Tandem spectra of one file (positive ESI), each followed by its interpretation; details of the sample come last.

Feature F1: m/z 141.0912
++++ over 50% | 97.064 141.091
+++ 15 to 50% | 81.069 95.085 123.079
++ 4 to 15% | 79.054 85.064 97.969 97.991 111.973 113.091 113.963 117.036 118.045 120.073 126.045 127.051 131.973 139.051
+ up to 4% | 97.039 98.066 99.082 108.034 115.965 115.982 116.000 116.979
Composition C8H13O2+; not identified further. RT 1.1 min.

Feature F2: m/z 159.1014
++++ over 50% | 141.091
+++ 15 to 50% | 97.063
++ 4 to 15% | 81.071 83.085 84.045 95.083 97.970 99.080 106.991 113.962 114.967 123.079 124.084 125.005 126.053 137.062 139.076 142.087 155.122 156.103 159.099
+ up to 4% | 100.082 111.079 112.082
C8H15O3+; most likely C8H14O3 as [M+H]+. No structure assigned. This scan alone may not settle the call. (p = 0.82). RT 1.2 min.
Annotated peaks: 141.091 C8H13O2+ (H2O lost) | 99.080 C6H11O+ (C2H4O2 lost) | 83.085 C6H11+ (C2H4O3 lost) | 81.071 C6H9+ (C2H6O3 lost)

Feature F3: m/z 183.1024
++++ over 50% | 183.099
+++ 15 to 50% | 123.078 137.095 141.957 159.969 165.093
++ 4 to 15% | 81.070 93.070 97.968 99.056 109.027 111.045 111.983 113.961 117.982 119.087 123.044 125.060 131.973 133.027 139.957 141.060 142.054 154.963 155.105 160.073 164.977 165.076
Mass differences fit CH2O2 + H2O to 119.087. Low-mass fragments fit 123.044 C7H7O2+, 93.070 C7H9+, 81.070 C6H9+. RT 1.4 min.

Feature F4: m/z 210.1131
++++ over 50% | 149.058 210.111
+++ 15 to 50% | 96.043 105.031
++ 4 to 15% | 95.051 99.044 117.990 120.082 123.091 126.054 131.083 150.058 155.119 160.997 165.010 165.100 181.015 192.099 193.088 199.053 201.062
Composition C11H16NO3+; not identified further. This scan alone may not settle the call. RT 1.5 min.

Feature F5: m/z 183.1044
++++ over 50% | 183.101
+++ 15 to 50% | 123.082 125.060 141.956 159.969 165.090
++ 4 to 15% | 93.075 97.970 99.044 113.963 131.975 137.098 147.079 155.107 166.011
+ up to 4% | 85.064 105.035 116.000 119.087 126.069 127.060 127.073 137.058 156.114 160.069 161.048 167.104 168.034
Mass differences fit CH2O2 to 137.098. RT 1.5 min.

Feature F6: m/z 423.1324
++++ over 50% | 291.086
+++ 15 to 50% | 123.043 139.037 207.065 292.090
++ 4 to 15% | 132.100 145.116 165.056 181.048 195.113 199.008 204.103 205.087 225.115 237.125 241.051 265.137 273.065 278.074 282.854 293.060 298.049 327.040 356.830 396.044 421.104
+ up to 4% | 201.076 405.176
Tentative formulas, best first: C18H23N4O6S+, score 0.28. RT 1.3 min.

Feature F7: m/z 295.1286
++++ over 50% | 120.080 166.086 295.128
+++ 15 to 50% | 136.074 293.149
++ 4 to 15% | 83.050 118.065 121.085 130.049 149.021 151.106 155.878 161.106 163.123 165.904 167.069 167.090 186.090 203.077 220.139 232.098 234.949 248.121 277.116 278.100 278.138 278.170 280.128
[M+H]+ of C14H18N2O5; best candidate, uncertain: Glutamylphenylalanine, NC(CCC(=O)NC(Cc1ccccc1)C(=O)O)C(=O)O. (p = 0.58). RT 1.4 min.
Ranked candidates for C14H18N2O5 [M+H]+: Glutamylphenylalanine, NC(CCC(=O)NC(Cc1ccccc1)C(=O)O)C(=O)O: 0.58 | none of these: 0.42
Annotated peaks: 295.128 C14H19N2O5+ (precursor) | 167.069 C9H11O3+ | 166.086 C9H12NO2+ | 163.123 C10H15N2+ | 161.106 C10H13N2+ | 130.049 C5H8NO3+ | 120.080 C8H10N+ | 118.065 C8H8N+

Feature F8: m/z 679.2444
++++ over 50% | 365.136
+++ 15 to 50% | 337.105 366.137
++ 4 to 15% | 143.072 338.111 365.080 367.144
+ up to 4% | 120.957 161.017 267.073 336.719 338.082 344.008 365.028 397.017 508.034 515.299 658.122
C35H35N8O5S+; most likely C35H34N8O5S as [M+H]+. No structure assigned. This scan alone may not settle the call. (p = 0.75). RT 1.3 min.
Ranked candidates for C35H34N8O5S [M+H]+: [C-]#[N+]C(=Cc1cc2c(s1)-c1ccc(N(C)CCOC(=O)NCc3ccc(COc4nc(N)nc5nc[nH]c45)cc3)cc1C2(C)C)C(=O)OC: 0.22 | COC(=O)C(C#N)=Cc1cc2c(s1)-c1ccc(N(C)CCOC(=O)NCc3ccc(COc4nc(N)nc5nc[nH]c45)cc3)cc1C2(C)C: 0.08 | none of these: 0.70

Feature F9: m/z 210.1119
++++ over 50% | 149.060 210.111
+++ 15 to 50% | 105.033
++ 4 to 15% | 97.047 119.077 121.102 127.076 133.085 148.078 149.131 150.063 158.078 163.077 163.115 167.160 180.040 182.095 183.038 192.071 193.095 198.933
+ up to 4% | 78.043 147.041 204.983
Tentative composition C11H16NO3+. (p = 0.87). RT 1.5 min.
Annotated peaks: 210.111 C11H16NO3+ (precursor) | 149.060 C9H9O2+ (C2H7NO lost) | 127.076 C7H11O2+ (C4H5NO lost) | 121.102 C9H13+ (C2H3NO3 lost) | 105.033 C7H5O+

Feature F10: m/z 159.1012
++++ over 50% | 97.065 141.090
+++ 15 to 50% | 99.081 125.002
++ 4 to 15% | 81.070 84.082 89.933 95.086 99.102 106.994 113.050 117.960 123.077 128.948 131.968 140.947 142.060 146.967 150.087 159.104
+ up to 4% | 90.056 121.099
C8H15O3+; most likely C8H14O3 as [M+H]+. No structure assigned. This scan alone may not settle the call. (p = 0.92). RT 1.2 min.
Annotated peaks: 141.090 C8H13O2+ (H2O lost) | 99.081 C6H11O+ (C2H4O2 lost) | 97.065 C6H9O+ (C2H6O2 lost) | 95.086 C7H11+ (CH2O2 + H2O lost) | 81.070 C6H9+ (C2H6O3 lost)

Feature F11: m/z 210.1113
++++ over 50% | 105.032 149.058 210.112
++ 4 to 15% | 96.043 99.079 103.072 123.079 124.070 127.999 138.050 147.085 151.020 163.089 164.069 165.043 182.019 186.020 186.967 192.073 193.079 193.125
Tentative composition C11H16NO3+. This scan alone may not settle the call. RT 1.4 min.

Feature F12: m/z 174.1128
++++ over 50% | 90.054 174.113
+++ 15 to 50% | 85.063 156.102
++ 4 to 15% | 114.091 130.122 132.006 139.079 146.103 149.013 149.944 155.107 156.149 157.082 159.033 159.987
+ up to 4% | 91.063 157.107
C8H16NO3+; most likely C8H15NO3 as [M+H]+. No structure assigned. This scan alone may not settle the call. (p = 0.92). RT 1.4 min.
Annotated peaks: 174.113 C8H16NO3+ (precursor) | 156.102 C8H14NO2+ (H2O lost) | 130.122 C7H16NO+ (CO2 lost) | 114.091 C6H12NO+ (C2H4O2 lost) | 90.054 C3H8NO2+ (C5H8O lost)

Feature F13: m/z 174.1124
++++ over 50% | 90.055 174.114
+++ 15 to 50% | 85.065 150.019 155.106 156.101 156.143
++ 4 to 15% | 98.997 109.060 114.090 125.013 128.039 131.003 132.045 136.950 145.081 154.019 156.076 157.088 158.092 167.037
Mass differences fit H2O to 156.101. Tentative formulas, best first: C8H16NO3+, score 0.61. Top candidate: [M+H]+ of C8H15NO3. Under C8H16NO3+: peaks explained: 156.101 C8H14NO2+, 114.090 C6H12NO+, 90.055 C3H8NO2+, 85.065 C5H9O+. RT 1.4 min.

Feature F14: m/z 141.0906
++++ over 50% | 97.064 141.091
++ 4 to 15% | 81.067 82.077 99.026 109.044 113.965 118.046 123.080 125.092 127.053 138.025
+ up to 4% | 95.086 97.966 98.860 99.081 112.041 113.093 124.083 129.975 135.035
Composition C8H13O2+; not identified further. This scan alone may not settle the call. (p = 0.97). RT 1.1 min.
Annotated peaks: 141.091 C8H13O2+ (precursor) | 123.080 C8H11O+ (H2O lost) | 97.064 C6H9O+ (C2H4O lost)

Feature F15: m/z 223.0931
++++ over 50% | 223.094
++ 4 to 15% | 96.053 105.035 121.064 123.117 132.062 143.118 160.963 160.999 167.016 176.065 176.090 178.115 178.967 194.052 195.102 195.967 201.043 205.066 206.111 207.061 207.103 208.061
Tentative composition C10H16NaO4+. This scan alone may not settle the call. RT 1.4 min.

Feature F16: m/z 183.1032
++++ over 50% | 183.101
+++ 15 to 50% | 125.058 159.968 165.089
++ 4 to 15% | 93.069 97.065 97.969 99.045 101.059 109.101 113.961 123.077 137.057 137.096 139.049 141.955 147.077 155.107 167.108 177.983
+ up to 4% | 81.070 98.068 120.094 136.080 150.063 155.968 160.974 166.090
Low-mass fragments fit 155.107 C9H15O2+, 137.096 C9H13O+, 97.065 C6H9O+, 81.070 C6H9+. RT 1.5 min.

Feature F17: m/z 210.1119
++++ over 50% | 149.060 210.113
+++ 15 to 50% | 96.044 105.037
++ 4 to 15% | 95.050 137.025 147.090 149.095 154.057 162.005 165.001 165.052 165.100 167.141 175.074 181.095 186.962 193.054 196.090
C11H16NO3+; most likely C11H15NO3 as [M+H]+. No structure assigned. (p = 0.79). RT 1.5 min.
Annotated peaks: 210.113 C11H16NO3+ (precursor) | 149.095 C10H13O+ (CH3NO2 lost) | 149.060 C9H9O2+ (C2H7NO lost) | 96.044 C5H6NO+

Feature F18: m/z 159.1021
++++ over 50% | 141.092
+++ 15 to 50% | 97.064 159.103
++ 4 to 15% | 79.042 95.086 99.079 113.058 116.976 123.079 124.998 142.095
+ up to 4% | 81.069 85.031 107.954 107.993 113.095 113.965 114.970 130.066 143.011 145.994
C8H15O3+; most likely C8H14O3 as [M+H]+. No structure assigned. This scan alone may not settle the call. (p = 0.88). RT 1.1 min.
Annotated peaks: 141.092 C8H13O2+ (H2O lost) | 123.079 C8H11O+ (2 H2O lost) | 97.064 C6H9O+ (C2H6O2 lost)

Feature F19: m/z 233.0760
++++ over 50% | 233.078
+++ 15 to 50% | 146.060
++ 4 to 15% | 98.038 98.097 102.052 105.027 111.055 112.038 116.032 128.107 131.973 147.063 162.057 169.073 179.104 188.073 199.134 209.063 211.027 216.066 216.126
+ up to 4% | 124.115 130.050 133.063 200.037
Low-mass fragments fit 130.050 C5H8NO3+, 111.055 C5H7N2O+. RT 1.3 min.

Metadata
Organism: Homo sapiens
MS platform: maXis
Preparation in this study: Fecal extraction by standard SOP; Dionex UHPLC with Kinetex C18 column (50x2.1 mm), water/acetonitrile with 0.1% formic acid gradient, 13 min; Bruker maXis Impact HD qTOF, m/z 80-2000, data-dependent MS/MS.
Material: feces
Title: Danone fermentation study
